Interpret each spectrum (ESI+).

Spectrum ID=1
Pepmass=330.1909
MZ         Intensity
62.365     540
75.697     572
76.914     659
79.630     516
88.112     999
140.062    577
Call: Ion formula probably C16H28NO6+. This scan alone may not settle the call. Some main peaks are unassigned, so the spectrum may be mixed. The spectrum may be mixed. tR 1602 s. Energy setting: 30.

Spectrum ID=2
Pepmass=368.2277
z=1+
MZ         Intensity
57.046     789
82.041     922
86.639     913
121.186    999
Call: Ion formula probably C16H34NO8+. Another ion of the same compound would help confirm this. Some main peaks are unassigned, so the spectrum may be mixed. tR 1602 s. Energy setting: 30.

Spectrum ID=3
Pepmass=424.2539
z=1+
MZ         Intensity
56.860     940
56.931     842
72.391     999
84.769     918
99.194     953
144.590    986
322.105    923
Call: Ion formula probably C19H38NO9+. Another ion of the same compound would help confirm this. Some main peaks are unassigned, so the spectrum may be mixed. tR 1602 s. Energy setting: 30.

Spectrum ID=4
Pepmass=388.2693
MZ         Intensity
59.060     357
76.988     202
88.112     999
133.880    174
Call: Ion formula probably C20H38NO6+. This scan alone may not settle the call. (p = 0.77). tR 1602 s. Energy setting: 30.
Peak formulas, by exact mass: m/z 88.112 C5H14N+

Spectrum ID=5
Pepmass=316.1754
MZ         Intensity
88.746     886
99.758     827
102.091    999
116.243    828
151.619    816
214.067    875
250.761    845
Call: Ion formula probably C15H26NO6+. This scan alone may not settle the call. Some main peaks are unassigned, so the spectrum may be mixed. The spectrum may be mixed. tR 1602 s. Energy setting: 30.

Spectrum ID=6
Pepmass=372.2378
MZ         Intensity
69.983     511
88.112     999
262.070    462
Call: Ion formula probably C19H34NO6+. Another ion of the same compound would help confirm this. (p = 0.76) The spectrum may be mixed. tR 1602 s. Energy setting: 30.
Peak formulas, by exact mass: m/z 88.112 C5H14N+

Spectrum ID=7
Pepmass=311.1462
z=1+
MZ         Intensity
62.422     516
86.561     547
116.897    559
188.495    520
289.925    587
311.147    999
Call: Ion formula probably C14H24NaO6+. This scan alone may not settle the call. Some main peaks are unassigned, so the spectrum may be mixed. tR 1603 s. Energy setting: 30.

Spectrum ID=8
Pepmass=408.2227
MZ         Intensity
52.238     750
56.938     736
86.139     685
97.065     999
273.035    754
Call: Ion formula probably C18H34NO9+. Another ion of the same compound would help confirm this. Some main peaks are unassigned, so the spectrum may be mixed. The spectrum may be mixed. tR 1603 s. Energy setting: 30.

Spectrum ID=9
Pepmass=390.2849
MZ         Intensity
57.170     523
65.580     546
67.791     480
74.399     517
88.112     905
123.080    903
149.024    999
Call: Ion formula probably C20H40NO6+. Another ion of the same compound would help confirm this. (p = 0.85) The spectrum may be mixed. tR 1603 s. Energy setting: 30.
Peak formulas, by exact mass: m/z 149.024 C8H5O3+; m/z 123.080 C8H11O+; m/z 88.112 C5H14N+

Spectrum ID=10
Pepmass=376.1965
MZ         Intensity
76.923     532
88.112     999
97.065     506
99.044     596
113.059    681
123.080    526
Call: Ion formula probably C17H30NO8+. (p = 0.85) The spectrum may be mixed. tR 1603 s. Energy setting: 30.
Peak formulas, by exact mass: m/z 123.080 C8H11O+; m/z 113.059 C6H9O2+; m/z 99.044 C5H7O2+; m/z 97.065 C6H9O+

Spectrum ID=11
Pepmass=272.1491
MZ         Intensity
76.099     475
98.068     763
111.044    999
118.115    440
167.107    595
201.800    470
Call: The ion is C13H22NO5+. This scan alone may not settle the call. Some main peaks are unassigned, so the spectrum may be mixed. The spectrum may be mixed. tR 1603 s. Energy setting: 30.

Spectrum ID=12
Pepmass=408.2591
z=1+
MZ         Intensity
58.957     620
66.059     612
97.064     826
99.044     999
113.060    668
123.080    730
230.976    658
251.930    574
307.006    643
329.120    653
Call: Ion formula probably C19H38NO8+. This scan alone may not settle the call. Some main peaks are unassigned, so the spectrum may be mixed. tR 1604 s. Energy setting: 30.

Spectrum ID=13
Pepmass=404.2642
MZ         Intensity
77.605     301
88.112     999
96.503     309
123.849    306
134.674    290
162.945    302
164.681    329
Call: Ion formula probably C20H38NO7+. Another ion of the same compound would help confirm this. Some main peaks are unassigned, so the spectrum may be mixed. tR 1604 s. Energy setting: 30.

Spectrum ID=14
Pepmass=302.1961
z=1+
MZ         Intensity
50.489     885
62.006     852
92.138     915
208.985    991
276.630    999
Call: Ion formula probably C15H28NO5+. This scan alone may not settle the call. Some main peaks are unassigned, so the spectrum may be mixed. tR 1604 s. Energy setting: 30.

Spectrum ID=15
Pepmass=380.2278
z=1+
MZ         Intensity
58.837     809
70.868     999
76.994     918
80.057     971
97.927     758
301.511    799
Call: The ion is C17H34NO8+. This scan alone may not settle the call. Some main peaks are unassigned, so the spectrum may be mixed. tR 1604 s. Energy setting: 30.

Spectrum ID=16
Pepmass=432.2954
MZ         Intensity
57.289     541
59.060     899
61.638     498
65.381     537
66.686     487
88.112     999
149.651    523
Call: Ion formula probably C22H42NO7+. This scan alone may not settle the call. Some main peaks are unassigned, so the spectrum may be mixed. The spectrum may be mixed. tR 1604 s. Energy setting: 30.

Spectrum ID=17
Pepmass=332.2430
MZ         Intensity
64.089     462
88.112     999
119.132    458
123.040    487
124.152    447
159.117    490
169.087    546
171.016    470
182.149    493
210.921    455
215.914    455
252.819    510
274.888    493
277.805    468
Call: Ion formula probably C17H34NO5+. Some main peaks are unassigned, so the spectrum may be mixed. The spectrum may be mixed. tR 1604 s. Energy setting: 30.

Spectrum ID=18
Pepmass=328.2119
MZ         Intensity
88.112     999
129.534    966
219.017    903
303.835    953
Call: Ion formula probably C17H30NO5+. This scan alone may not settle the call. Some main peaks are unassigned, so the spectrum may be mixed. The spectrum may be mixed. tR 1604 s. Energy setting: 30.

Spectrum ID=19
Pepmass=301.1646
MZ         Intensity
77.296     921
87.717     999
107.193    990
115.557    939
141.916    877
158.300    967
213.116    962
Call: The ion is C15H25O6+. Another ion of the same compound would help confirm this. Some main peaks are unassigned, so the spectrum may be mixed. The spectrum may be mixed. tR 1604 s. Energy setting: 30.

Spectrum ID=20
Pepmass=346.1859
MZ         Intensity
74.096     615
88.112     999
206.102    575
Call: Ion formula probably C16H28NO7+. (p = 0.89) The spectrum may be mixed. tR 1604 s. Energy setting: 30.
Ranked candidates for C16H24O7 [M+NH4]+: 0.17 Rhododendrin, CC(CCc1ccc(O)cc1)OC1OC(CO)C(O)C(O)C1O; 0.83 something else
Peak formulas, by exact mass: m/z 206.102 C8H16NO5+; m/z 88.112 C5H14N+; m/z 74.096 C4H12N+

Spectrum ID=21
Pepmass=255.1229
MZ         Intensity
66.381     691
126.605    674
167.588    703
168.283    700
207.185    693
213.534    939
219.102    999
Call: Ion formula probably C13H19O5+. Another ion of the same compound would help confirm this. Some main peaks are unassigned, so the spectrum may be mixed. tR 1605 s. Energy setting: 30.

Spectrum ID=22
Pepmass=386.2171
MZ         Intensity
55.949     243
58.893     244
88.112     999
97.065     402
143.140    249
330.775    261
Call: Low-mass fragments fit 97.065 C6H9O+, 88.112 C5H14N+. The spectrum may be mixed. tR 1605 s. Energy setting: 30.

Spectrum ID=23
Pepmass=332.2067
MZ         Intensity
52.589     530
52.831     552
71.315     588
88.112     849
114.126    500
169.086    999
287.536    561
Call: Ion formula probably C16H30NO6+. This scan alone may not settle the call. Some main peaks are unassigned, so the spectrum may be mixed. tR 1605 s. Energy setting: 30.

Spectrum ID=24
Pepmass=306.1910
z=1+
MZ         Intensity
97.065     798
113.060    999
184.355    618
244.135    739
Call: Ion formula probably C14H28NO6+. (p = 0.72). tR 1605 s. Energy setting: 30.
Peak formulas, by exact mass: m/z 113.060 C6H9O2+; m/z 97.065 C6H9O+

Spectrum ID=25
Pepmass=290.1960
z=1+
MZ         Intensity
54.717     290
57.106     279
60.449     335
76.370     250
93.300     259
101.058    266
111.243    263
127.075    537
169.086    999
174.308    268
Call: Ion formula probably C14H28NO5+. This scan alone may not settle the call. Some main peaks are unassigned, so the spectrum may be mixed. tR 1605 s. Energy setting: 30.

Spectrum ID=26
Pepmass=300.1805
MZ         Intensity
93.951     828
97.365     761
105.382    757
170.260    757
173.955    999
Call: The ion is C15H26NO5+. This scan alone may not settle the call. Some main peaks are unassigned, so the spectrum may be mixed. tR 1605 s. Energy setting: 30.

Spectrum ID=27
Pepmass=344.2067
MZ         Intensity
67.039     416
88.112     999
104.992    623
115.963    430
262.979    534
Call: Ion formula probably C17H30NO6+. This scan alone may not settle the call. Some main peaks are unassigned, so the spectrum may be mixed. tR 1605 s. Energy setting: 30.

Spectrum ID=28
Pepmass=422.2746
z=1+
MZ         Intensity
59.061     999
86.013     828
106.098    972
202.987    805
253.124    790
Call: Ion formula probably C20H40NO8+. Another ion of the same compound would help confirm this. Some main peaks are unassigned, so the spectrum may be mixed. tR 1605 s. Energy setting: 30.

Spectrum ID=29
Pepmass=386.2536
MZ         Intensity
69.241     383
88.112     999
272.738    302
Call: Ion formula probably C20H36NO6+. This scan alone may not settle the call. (p = 0.77) The spectrum may be mixed. tR 1605 s. Energy setting: 30.
Peak formulas, by exact mass: m/z 88.112 C5H14N+

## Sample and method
Acquired on: Thermo Orbitrap ID-X Tribrid
Run type: pooled QC
Method: positive mode lipidomics, C18
This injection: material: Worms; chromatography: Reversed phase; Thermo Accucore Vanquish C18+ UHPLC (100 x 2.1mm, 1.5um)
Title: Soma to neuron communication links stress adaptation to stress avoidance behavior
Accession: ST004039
